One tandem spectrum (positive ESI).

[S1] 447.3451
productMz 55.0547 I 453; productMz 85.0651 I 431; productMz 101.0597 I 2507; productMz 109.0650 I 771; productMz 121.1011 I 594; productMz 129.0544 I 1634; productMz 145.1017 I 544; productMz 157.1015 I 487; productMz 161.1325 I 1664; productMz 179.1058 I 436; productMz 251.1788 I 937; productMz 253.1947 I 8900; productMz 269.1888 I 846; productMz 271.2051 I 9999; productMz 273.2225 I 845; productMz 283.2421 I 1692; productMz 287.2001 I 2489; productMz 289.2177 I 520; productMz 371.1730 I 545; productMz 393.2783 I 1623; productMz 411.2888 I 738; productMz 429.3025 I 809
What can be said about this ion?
The ion is C28H47O4+. This scan alone may not settle the call. RT = 6.6 min.
Peak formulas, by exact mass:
- 55.0547 C4H7+
- 85.0651 C5H9O+
- 101.0597 C5H9O2+
- 109.0650 C7H9O+
- 121.1011 C9H13+
- 129.0544 C6H9O3+
- 145.1017 C11H13+
- 157.1015 C12H13+
- 161.1325 C12H17+
- 179.1058 C11H15O2+
- 271.2051 C19H27O+
- 283.2421 C21H31+
- 287.2001 C19H27O2+

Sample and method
Sample origin: Equus quagga boehmi
MS platform: Q Exactive
Study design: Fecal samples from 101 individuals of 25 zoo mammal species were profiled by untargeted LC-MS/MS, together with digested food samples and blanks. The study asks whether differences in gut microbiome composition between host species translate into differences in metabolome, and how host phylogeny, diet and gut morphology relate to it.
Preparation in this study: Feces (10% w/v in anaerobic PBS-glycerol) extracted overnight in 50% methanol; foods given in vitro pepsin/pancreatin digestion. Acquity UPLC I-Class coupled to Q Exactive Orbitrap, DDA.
Extract: 50% methanol
Material: feces
Method: LC-MS/MS, Q Exactive, DDA
Title: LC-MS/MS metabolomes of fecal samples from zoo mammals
Keywords: Feces
MassIVE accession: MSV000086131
